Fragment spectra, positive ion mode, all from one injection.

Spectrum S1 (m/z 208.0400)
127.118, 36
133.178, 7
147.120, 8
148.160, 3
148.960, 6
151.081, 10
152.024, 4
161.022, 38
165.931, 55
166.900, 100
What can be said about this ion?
Likely inorganic or metal-containing ion. This scan alone may not settle the call. Observed at 16.6 min.

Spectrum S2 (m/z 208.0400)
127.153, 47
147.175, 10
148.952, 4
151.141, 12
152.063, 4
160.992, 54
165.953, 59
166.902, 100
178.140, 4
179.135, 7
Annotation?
Likely inorganic or metal-containing ion. This scan alone may not settle the call. Observed at 16.3 min.

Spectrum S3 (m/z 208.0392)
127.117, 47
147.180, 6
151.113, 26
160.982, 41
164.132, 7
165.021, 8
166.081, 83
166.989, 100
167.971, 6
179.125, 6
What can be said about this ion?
Likely inorganic or metal-containing ion. This scan alone may not settle the call. Observed at 16.7 min.

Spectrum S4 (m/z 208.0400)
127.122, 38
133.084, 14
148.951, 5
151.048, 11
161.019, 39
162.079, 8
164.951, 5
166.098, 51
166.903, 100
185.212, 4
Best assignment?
Likely inorganic or metal-containing ion. This scan alone may not settle the call. Observed at 16.5 min.

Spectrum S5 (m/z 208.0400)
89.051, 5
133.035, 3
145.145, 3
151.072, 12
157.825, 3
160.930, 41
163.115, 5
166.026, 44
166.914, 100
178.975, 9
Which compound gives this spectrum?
Likely inorganic or metal-containing ion. This scan alone may not settle the call. Observed at 16.9 min.

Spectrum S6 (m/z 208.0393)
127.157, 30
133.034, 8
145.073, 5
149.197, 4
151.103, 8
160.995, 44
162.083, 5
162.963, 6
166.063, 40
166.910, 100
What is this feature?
Likely inorganic or metal-containing ion. This scan alone may not settle the call. Observed at 16.6 min.

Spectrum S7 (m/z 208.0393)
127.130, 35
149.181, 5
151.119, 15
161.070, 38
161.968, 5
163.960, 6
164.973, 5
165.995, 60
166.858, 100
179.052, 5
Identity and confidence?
Likely inorganic or metal-containing ion. This scan alone may not settle the call. Observed at 16.6 min.

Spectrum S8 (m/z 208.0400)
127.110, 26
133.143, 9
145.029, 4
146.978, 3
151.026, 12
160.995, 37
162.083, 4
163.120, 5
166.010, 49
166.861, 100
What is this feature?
Likely inorganic or metal-containing ion. This scan alone may not settle the call. Observed at 16.6 min.

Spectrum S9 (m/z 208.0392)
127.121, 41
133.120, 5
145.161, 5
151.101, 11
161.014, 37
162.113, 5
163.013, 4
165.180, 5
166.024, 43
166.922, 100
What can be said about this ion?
Likely inorganic or metal-containing ion. This scan alone may not settle the call. Observed at 16.3 min.

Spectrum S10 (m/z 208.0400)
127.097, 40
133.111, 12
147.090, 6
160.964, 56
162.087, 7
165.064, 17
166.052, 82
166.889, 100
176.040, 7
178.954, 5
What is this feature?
Likely inorganic or metal-containing ion. This scan alone may not settle the call. Observed at 16.9 min.

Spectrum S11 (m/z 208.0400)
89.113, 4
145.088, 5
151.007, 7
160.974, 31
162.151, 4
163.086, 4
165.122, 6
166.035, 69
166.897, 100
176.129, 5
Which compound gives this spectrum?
Likely inorganic or metal-containing ion. This scan alone may not settle the call. Observed at 17.0 min.

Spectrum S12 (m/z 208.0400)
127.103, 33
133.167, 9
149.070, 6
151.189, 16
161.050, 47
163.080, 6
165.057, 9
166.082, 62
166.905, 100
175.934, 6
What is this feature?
Likely inorganic or metal-containing ion. This scan alone may not settle the call. Observed at 16.4 min.

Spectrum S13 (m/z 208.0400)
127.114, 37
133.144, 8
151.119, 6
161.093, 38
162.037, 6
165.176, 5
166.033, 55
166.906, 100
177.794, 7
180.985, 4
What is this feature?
Likely inorganic or metal-containing ion. This scan alone may not settle the call. Observed at 17.0 min.

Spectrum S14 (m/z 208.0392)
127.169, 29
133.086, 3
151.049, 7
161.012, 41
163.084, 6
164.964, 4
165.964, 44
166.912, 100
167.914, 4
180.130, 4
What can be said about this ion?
Likely inorganic or metal-containing ion. This scan alone may not settle the call. Observed at 17.0 min.

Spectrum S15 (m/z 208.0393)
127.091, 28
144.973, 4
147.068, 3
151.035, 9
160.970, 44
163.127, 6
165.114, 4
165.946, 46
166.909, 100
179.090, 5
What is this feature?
Likely inorganic or metal-containing ion. This scan alone may not settle the call. Observed at 16.6 min.

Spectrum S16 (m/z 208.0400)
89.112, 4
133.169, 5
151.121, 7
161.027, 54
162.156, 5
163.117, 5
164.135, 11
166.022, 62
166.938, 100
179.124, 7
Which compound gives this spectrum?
Likely inorganic or metal-containing ion. This scan alone may not settle the call. Observed at 16.8 min.

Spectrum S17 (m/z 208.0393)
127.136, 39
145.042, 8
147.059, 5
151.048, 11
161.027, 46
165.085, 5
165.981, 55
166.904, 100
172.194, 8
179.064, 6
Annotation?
Likely inorganic or metal-containing ion. This scan alone may not settle the call. Observed at 16.7 min.

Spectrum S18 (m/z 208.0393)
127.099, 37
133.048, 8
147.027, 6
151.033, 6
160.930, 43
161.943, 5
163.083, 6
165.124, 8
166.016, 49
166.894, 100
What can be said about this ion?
Likely inorganic or metal-containing ion. This scan alone may not settle the call. Observed at 16.3 min.

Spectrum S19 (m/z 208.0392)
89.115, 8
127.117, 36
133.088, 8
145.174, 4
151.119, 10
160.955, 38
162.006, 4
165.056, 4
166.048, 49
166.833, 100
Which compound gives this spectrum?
Likely inorganic or metal-containing ion. This scan alone may not settle the call. Observed at 16.5 min.

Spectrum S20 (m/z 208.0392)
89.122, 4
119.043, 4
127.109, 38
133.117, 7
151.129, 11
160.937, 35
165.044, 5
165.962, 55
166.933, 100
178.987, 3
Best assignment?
Likely inorganic or metal-containing ion. This scan alone may not settle the call. Observed at 16.6 min.

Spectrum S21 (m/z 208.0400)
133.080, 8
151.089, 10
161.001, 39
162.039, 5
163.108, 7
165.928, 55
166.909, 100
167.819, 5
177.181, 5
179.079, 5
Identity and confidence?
Likely inorganic or metal-containing ion. This scan alone may not settle the call. Observed at 16.4 min.

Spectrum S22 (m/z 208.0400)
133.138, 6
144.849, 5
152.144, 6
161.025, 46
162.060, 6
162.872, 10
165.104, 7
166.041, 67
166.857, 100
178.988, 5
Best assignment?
Likely inorganic or metal-containing ion. This scan alone may not settle the call. Observed at 17.0 min.

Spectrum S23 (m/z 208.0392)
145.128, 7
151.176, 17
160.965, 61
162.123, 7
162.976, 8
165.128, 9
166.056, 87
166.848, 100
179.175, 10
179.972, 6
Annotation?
Likely inorganic or metal-containing ion. This scan alone may not settle the call. Observed at 16.7 min.

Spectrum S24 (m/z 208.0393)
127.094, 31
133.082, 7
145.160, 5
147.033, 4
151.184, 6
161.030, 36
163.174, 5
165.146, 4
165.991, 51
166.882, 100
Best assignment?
Likely inorganic or metal-containing ion. This scan alone may not settle the call. Observed at 16.5 min.

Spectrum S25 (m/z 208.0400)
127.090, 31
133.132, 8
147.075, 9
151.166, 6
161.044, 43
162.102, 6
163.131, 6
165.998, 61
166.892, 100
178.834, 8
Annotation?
Likely inorganic or metal-containing ion. This scan alone may not settle the call. Observed at 16.4 min.

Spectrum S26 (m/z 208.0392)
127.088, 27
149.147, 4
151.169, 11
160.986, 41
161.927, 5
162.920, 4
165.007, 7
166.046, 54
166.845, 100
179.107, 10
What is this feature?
Likely inorganic or metal-containing ion. This scan alone may not settle the call. Observed at 17.0 min.

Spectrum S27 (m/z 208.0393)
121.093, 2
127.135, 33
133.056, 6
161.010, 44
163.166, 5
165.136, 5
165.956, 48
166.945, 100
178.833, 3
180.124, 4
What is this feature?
Likely inorganic or metal-containing ion. This scan alone may not settle the call. Observed at 16.9 min.

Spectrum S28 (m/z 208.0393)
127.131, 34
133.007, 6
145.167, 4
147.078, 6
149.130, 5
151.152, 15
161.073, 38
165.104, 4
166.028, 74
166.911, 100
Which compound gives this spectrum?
Likely inorganic or metal-containing ion. This scan alone may not settle the call. Observed at 16.9 min.

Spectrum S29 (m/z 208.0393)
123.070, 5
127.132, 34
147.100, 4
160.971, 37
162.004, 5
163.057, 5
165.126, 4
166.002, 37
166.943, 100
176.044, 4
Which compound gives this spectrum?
Likely inorganic or metal-containing ion. This scan alone may not settle the call. Observed at 16.4 min.

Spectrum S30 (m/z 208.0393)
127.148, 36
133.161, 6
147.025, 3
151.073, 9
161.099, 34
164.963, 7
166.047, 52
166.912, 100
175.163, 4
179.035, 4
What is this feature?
Likely inorganic or metal-containing ion. This scan alone may not settle the call. Observed at 16.7 min.

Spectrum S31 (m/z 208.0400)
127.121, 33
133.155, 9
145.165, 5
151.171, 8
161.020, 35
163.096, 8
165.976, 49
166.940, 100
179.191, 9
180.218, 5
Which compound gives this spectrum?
Likely inorganic or metal-containing ion. This scan alone may not settle the call. Observed at 17.0 min.

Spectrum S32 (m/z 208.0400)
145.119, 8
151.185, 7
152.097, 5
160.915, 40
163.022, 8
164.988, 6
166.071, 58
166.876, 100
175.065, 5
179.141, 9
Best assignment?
Likely inorganic or metal-containing ion. This scan alone may not settle the call. Observed at 16.5 min.

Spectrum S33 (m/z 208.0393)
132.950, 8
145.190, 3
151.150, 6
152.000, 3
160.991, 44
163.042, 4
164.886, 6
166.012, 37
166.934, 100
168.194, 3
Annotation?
Likely inorganic or metal-containing ion. This scan alone may not settle the call. Observed at 16.4 min.

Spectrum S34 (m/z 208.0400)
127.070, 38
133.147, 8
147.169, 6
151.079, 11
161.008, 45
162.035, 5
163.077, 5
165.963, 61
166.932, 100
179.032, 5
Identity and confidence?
Likely inorganic or metal-containing ion. This scan alone may not settle the call. Observed at 16.3 min.

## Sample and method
Organism: Thalassiosira pseudonana
Instrument: Thermo Scientific LTQ FT Ultra
Preparation in this study: Extracts reconstituted in 90:10 water:acetonitrile; reverse-phase Synergi Fusion-RP column; LTQ FT Ultra, ESI positive, m/z 100-1000.
This injection: extract: 90:10 water:acetonitrile; method: reverse phase LC, LTQ FT Ultra, ESI positive
Title: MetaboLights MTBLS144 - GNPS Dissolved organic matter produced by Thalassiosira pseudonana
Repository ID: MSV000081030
